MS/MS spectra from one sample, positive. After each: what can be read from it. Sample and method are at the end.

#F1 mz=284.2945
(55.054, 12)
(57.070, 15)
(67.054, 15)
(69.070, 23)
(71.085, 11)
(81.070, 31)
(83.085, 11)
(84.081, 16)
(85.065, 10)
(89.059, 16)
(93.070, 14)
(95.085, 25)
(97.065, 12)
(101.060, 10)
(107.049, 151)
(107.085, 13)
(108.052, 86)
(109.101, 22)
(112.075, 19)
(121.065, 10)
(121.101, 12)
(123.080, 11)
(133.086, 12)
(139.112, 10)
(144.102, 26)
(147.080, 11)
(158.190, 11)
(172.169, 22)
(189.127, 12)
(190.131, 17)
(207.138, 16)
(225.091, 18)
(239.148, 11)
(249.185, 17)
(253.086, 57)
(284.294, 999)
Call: Tentative composition C18H38NO+. Observed at 4.8 min.

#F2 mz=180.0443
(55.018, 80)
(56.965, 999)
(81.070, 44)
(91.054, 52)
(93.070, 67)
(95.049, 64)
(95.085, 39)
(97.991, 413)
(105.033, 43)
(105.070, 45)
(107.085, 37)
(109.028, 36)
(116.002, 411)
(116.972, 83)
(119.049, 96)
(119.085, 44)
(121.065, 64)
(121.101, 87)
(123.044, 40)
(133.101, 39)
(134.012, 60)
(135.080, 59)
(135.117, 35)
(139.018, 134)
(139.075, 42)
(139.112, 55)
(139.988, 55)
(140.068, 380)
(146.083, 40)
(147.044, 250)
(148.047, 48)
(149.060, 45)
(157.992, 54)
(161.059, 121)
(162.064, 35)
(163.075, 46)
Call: Fragments with one fitting formula: 55.018 C3H3O+. Formula: undetermined. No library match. Observed at 4.8 min.

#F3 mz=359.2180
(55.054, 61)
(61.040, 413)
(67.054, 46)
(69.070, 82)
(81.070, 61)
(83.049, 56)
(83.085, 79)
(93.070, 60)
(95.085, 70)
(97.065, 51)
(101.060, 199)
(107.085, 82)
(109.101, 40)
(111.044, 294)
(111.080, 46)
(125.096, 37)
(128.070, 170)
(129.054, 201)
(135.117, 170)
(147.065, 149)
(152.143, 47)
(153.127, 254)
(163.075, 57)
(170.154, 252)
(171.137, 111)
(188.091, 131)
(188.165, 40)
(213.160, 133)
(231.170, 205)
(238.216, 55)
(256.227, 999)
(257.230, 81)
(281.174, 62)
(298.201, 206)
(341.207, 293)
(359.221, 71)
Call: Precursor loses H2O to 341.207, C6H10O4 to 213.160. Fragments with one fitting formula: 170.154 C10H20NO+, 153.127 C10H17O+, 147.065 C6H11O4+, 135.117 C10H15+, 129.054 C6H9O3+, 128.070 C6H10NO2+, 111.044 C6H7O2+, 101.060 C5H9O2+. Ranked ion formulas (unconfirmed): C17H31N2O6+, score 0.88. The first would be C17H30N2O6 as [M+H]+. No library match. Observed at 4.8 min.

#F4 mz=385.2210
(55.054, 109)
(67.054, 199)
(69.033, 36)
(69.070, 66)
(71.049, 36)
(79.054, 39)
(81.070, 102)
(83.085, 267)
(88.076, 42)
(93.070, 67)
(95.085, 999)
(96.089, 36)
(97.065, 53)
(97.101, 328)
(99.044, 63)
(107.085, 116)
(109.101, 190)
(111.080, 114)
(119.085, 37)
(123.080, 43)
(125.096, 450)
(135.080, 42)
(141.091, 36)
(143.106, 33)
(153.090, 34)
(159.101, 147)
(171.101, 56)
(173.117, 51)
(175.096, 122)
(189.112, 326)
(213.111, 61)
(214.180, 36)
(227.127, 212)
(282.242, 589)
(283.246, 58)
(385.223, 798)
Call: Tentative composition C20H33O7+. This ion alone may not settle the call. Estimated probability 0.75. Observed at 4.8 min.

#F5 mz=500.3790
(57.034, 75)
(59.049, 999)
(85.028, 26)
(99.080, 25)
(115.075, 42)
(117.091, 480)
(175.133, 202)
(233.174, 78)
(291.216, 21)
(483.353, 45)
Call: Likely PPG (8), CC(O)COC(C)COC(C)COC(C)COC(C)COC(C)COC(C)COC(C)CO (C24H50O9, [M+NH4]+). Likely class: Organooxygen compounds. Estimated probability 0.72. Observed at 4.9 min.
Ranked candidates for C24H50O9 [M+NH4]+: 72% PPG (8), CC(O)COC(C)COC(C)COC(C)COC(C)COC(C)COC(C)COC(C)CO; 6% CC(O)COC(C)COC(C)COC(C)COCC(C)OCC(C)OCC(C)OCC(C)O; 22% none of these

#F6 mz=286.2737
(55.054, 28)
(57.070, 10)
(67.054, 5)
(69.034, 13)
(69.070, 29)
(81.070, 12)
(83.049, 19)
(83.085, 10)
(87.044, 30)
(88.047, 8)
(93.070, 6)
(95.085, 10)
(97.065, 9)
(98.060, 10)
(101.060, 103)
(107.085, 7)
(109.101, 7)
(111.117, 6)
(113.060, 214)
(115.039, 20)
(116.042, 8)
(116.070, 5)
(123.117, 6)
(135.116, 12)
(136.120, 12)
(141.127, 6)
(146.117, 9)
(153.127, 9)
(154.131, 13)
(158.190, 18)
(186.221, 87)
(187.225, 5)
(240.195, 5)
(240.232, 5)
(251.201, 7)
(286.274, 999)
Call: Likely formula C17H36NO2 ([M]+, ion C17H36NO2+). Estimated probability 0.70. Observed at 4.9 min.
Ranked candidates for C17H36NO2 [M]+: 11% CCCCCCCCCC[N+](C)(C)CCCCC(=O)O (in silico); 89% none of these

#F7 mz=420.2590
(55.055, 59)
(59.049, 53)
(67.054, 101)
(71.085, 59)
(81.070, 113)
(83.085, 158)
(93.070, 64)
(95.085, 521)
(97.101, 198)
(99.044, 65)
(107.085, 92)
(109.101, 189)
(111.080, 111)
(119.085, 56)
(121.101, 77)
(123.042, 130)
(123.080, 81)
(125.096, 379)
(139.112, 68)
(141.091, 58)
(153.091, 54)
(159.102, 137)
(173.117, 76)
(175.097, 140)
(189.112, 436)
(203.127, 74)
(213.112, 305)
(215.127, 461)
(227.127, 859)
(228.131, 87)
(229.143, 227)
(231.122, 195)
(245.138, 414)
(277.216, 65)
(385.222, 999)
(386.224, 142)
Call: Precursor loses H2O + NH3 to 385.222. Tentative composition C20H38NO8+. Observed at 4.9 min.

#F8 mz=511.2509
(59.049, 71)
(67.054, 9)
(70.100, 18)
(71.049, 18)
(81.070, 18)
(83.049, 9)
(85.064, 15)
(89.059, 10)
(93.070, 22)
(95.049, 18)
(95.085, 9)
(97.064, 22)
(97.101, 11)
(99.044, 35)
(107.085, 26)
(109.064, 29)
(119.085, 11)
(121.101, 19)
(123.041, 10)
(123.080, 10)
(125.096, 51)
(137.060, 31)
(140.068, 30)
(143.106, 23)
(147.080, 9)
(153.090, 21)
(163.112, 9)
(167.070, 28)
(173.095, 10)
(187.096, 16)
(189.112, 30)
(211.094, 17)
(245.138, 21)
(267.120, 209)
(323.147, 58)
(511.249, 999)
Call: Tentative composition C24H40NaO10+. Estimated probability 0.88. Observed at 4.9 min.

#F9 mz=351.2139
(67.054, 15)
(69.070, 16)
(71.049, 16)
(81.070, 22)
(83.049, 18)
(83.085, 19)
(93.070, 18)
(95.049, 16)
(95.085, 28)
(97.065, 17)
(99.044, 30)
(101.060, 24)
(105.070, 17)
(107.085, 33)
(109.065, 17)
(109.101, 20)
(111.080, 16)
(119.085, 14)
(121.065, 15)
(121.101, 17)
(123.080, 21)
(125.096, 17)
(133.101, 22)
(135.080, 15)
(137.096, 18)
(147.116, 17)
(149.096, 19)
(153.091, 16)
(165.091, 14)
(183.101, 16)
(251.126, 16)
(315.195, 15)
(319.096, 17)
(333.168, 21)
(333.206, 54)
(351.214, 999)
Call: Likely formula C18H32O5 ([M+Na]+, ion C18H32NaO5+). This ion alone may not settle the call. Estimated probability 0.78. Observed at 4.9 min.

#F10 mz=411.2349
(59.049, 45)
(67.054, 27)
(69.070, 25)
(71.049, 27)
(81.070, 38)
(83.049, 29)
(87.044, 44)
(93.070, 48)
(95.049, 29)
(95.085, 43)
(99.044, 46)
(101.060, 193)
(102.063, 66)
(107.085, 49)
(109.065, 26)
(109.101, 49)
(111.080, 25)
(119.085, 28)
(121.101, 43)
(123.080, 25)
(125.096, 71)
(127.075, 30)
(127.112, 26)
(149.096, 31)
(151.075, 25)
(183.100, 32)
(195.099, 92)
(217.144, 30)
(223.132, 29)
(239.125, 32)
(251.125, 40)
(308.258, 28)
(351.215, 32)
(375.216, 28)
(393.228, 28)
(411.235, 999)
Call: Tentative composition C20H36NaO7+. Estimated probability 0.59. Observed at 4.9 min.

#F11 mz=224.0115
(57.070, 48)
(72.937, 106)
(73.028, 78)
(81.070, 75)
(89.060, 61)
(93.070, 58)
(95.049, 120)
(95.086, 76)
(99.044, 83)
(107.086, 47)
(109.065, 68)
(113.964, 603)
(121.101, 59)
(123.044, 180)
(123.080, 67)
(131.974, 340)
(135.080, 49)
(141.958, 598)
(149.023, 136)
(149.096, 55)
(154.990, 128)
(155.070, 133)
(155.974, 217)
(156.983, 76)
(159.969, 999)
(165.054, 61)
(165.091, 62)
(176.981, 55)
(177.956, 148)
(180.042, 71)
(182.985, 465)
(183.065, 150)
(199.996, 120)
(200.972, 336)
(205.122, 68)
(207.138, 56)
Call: Reads as iron adduct ion (FeC7H10N3O2+). Estimated probability 0.86. Observed at 4.9 min.

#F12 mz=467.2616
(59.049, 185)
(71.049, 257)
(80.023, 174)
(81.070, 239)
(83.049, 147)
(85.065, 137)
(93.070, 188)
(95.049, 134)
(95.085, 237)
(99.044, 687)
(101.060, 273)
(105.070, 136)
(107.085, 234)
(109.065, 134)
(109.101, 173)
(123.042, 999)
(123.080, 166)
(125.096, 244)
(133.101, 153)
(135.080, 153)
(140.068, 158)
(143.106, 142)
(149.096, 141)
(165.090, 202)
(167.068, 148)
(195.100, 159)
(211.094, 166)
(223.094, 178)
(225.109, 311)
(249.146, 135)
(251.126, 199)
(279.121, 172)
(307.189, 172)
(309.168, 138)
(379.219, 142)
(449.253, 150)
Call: Tentative composition C23H40NaO8+. This ion alone may not settle the call. Estimated probability 0.58. Observed at 4.9 min.

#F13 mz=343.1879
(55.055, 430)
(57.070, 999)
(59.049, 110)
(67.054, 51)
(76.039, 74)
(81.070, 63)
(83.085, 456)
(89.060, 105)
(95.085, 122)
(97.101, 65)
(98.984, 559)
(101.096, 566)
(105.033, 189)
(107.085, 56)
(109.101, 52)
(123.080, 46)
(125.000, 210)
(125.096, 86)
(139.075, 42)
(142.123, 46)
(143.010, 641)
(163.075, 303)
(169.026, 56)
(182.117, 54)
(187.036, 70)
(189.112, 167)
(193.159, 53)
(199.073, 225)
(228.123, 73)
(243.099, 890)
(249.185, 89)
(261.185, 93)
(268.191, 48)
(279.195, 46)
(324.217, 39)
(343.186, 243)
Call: [M+H]+ of C14H31O7P; a weak lead is bis(2-butoxyethyl) 2-hydroxyethyl phosphate, CCCCOCCOP(=O)(OCCO)OCCOCCCC or something close to it. Likely class: Organic phosphoric acids and derivatives. Estimated probability 0.52. Observed at 4.9 min.
Ranked candidates for C14H31O7P [M+H]+: 23% bis(2-butoxyethyl) 2-hydroxyethyl phosphate, CCCCOCCOP(=O)(OCCO)OCCOCCCC; 5% CCCCOCCOCCOP(=O)(O)OCCOCCCC (in silico); 72% none of these

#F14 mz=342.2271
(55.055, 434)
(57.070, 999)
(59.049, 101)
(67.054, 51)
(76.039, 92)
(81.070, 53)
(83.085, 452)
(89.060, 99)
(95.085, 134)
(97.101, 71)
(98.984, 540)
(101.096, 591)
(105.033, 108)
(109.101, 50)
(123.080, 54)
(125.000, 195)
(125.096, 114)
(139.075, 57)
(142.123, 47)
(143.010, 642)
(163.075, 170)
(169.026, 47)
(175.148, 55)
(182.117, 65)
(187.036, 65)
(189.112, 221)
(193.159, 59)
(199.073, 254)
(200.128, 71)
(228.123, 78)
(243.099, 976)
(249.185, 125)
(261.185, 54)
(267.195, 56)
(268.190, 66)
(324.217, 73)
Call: Tentative composition C18H32NO5+. Estimated probability 0.76. Observed at 4.9 min.

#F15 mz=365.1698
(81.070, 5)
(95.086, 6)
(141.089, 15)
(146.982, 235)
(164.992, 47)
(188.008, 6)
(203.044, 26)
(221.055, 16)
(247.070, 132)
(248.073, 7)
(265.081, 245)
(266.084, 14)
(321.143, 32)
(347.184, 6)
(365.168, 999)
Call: Likely bis(2-butoxyethyl) 2-hydroxyethyl phosphate, CCCCOCCOP(=O)(OCCO)OCCOCCCC (C14H31O7P, [M+Na]+). Likely class: Organic phosphoric acids and derivatives. Estimated probability 0.74. Observed at 5.0 min.
Ranked candidates for C14H31O7P [M+Na]+: 74% bis(2-butoxyethyl) 2-hydroxyethyl phosphate, CCCCOCCOP(=O)(OCCO)OCCOCCCC; 26% none of these

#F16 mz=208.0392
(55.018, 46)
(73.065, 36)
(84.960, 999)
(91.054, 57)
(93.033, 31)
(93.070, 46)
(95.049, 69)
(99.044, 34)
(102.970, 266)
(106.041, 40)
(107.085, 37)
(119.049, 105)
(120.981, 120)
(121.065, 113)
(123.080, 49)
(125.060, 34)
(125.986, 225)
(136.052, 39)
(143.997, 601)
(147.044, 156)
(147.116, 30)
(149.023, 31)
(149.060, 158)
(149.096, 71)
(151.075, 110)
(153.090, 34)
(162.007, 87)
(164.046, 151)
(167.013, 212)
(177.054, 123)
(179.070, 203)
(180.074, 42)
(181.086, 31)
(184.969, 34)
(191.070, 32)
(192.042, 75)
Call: Formula: undetermined. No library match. Observed at 5.0 min.

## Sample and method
Acquired on: Q Exactive
Study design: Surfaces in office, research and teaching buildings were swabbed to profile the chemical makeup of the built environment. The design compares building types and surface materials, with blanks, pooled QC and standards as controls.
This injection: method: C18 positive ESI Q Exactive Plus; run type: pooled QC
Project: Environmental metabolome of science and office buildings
